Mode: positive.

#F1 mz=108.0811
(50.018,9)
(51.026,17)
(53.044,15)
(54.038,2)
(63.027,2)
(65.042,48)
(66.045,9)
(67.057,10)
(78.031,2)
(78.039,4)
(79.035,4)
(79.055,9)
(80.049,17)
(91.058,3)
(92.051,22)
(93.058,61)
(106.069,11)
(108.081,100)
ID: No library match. No confident formula. Mass differences fit C2H4 to 80.049. Low-mass fragments fit 80.049 C5H6N+, 79.055 C6H7+. RT = 36.1 min

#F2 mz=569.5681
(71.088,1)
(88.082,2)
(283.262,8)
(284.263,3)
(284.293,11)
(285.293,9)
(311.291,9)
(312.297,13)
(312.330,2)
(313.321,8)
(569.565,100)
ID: Ion formula C36H74NO3+; adduct and structure open. What was isolated is the M+1 isotope of that ion. RT = 35.9 min

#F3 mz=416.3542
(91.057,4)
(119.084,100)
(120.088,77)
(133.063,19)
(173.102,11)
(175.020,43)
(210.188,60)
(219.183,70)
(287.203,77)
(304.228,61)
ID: Tentative composition C27H46NO2+. This scan alone may not settle the call. Much of the strong signal is not assigned to this ion. RT = 35.1 min

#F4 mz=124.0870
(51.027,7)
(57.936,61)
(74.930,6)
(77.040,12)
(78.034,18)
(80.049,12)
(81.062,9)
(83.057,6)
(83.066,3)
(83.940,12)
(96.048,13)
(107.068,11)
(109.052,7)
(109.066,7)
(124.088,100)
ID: Tentative composition C6H10N3+. This scan alone may not settle the call. RT = 34.8 min

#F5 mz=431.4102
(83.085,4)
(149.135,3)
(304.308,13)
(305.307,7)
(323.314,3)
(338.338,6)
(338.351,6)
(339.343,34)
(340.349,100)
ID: Tentative composition C25H53N2O3+. What was isolated is the M+2 isotope of that ion. RT = 34.6 min

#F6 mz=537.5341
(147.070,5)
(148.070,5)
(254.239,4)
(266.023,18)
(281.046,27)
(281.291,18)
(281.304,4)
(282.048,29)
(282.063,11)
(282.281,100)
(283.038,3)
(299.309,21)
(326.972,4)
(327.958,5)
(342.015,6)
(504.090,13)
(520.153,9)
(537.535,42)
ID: C34H69N2O2+; most likely C34H68N2O2 as [M+H]+. No structure assigned. RT = 36.1 min

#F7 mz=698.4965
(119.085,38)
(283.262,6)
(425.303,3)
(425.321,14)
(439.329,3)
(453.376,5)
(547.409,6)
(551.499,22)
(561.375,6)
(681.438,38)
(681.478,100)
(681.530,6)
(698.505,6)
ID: Fragment formulas: 681.478 C42H65O7+, 453.376 C31H49O2+, 283.262 C18H35O2+, 119.085 C9H11+. Tentative composition C42H68NO7+. RT = 34.7 min.
Ranked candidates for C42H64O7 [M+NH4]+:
- CCCCCCCCCCCCCCCCCC(=O)OCC(O)C1OC(c2ccc(C)c(C)c2)OC2COC(c3ccc(C)c(C)c3)OC21 (13%)
- something else (87%)

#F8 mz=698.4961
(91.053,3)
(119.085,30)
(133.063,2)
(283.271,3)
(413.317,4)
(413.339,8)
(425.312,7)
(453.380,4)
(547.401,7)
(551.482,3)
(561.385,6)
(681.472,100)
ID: Fragment formulas: 681.472 C42H65O7+, 119.085 C9H11+. Tentative composition C42H68NO7+. RT = 34.7 min.
Ranked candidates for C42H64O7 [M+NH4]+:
- CCCCCCCCCCCCCCCCCC(=O)OCC(O)C1OC(c2ccc(C)c(C)c2)OC2COC(c3ccc(C)c(C)c3)OC21 (14%)
- something else (86%)

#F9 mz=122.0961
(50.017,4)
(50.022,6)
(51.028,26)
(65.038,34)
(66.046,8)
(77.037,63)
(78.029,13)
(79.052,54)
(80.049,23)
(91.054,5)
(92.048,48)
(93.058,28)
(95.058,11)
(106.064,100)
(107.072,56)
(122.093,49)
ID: Tentative composition C8H12N+. The call may need more than this one scan. RT = 34.8 min

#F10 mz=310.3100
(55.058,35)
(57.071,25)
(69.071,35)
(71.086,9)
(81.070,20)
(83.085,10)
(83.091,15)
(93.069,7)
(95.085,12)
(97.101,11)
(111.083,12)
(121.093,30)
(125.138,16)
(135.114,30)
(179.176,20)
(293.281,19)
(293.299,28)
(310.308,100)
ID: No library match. No confident formula. Low-mass fragments fit 97.101 C7H13+, 95.085 C7H11+, 83.085 C6H11+, 81.070 C6H9+, 71.086 C5H11+, 69.071 C5H9+, 57.071 C4H9+. RT = 35.1 min

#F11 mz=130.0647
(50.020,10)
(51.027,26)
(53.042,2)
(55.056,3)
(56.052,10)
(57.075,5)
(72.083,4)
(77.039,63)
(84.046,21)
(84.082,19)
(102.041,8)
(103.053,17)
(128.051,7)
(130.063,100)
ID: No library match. No confident formula. Mass differences fit HCN to 103.053. Low-mass fragments fit 128.051 C9H6N+, 77.039 C6H5+. RT = 34.8 min

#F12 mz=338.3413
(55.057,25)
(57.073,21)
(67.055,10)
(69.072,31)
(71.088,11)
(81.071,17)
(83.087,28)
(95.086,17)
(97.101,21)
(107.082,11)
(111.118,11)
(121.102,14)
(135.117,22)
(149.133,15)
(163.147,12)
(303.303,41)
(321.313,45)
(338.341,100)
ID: Fragment formulas: 303.303 C22H39+, 135.117 C10H15+. Ion formula C22H44NO+; adduct and structure open. RT = 34.6 min

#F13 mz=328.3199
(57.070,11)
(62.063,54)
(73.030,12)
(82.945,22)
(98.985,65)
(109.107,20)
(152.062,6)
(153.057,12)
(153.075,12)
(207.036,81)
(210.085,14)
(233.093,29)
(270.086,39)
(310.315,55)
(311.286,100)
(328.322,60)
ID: Tentative composition C20H42NO2+. Much of the strong signal is not assigned to this ion. RT = 34.5 min

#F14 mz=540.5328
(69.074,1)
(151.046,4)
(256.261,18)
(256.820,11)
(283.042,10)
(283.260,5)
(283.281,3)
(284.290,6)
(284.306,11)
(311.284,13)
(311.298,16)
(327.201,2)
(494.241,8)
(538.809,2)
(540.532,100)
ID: Tentative composition C34H70NO3+. This scan alone may not settle the call. RT = 34.8 min

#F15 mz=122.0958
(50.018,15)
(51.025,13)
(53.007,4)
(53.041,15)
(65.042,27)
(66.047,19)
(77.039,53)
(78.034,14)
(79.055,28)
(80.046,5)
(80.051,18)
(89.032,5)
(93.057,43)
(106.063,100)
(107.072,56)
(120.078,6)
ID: Fragments: 79.055 C6H7+, 77.039 C6H5+. C8H12N+; most likely C8H11N as [M+H]+. No structure assigned. RT = 36.1 min

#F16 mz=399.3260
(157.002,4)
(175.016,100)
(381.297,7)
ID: Tentative composition C27H43O2+. Another ion of the same compound would help confirm this. RT = 35.1 min

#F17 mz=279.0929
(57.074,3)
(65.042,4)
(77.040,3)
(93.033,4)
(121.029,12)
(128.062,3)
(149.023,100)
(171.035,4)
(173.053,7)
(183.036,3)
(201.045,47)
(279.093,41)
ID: Ion formula C18H16OP+; adduct and structure open. Much of the strong signal is not assigned to this ion. RT = 36.1 min

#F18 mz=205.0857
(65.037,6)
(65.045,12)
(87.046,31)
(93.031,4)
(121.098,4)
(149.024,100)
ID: Ion formula C12H13O3+; adduct and structure open. This scan alone may not settle the call. RT = 34.9 min.
Ranked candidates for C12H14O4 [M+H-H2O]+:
- Monobutyl phthalate, CCCCOC(=O)c1ccccc1C(=O)O (24%)
- something else (76%)

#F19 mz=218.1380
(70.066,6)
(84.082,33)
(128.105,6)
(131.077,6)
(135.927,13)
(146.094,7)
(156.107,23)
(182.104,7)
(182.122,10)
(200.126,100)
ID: Tentative composition C10H20NO4+. The call may need more than this one scan. RT = 36.1 min

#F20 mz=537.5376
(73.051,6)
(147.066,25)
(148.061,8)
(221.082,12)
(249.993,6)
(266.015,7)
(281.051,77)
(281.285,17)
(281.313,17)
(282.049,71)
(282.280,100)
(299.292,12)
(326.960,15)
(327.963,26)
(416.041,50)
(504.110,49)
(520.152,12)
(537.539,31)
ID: C34H69N2O2+; most likely C34H68N2O2 as [M+H]+. No structure assigned. RT = 35.9 min

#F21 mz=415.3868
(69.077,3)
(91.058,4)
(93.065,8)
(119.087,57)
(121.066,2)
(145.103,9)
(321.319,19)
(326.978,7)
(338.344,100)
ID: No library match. Ranked ion formulas (unconfirmed): C24H51N2O3+, score 0.21. Low-mass fragments fit 119.087 C9H11+. RT = 34.6 min

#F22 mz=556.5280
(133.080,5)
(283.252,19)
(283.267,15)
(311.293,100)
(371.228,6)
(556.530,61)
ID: Tentative composition C34H70NO4+. RT = 35.1 min

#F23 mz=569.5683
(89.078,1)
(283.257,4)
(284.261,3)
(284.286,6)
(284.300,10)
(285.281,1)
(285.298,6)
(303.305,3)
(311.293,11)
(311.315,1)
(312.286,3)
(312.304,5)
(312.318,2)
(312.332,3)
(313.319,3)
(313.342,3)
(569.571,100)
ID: Tentative composition C36H74NO3+. What was isolated is the M+1 isotope of that ion. RT = 35.8 min

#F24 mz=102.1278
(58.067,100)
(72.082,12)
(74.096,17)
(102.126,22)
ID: Tentative composition C6H16N+. The call may need more than this one scan. RT = 34.8 min

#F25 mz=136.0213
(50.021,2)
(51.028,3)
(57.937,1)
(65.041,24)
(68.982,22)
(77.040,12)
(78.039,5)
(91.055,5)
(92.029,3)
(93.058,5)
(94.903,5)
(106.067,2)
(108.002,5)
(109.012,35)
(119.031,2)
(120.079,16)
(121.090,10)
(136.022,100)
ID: Ion formula C7H6NS+; adduct and structure open. RT = 34.8 min

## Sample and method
Source given for the study: vinegar
Acquired on: Agilent 5977B,  TripleTOF5600
This injection: material: commercial vinegar
Project: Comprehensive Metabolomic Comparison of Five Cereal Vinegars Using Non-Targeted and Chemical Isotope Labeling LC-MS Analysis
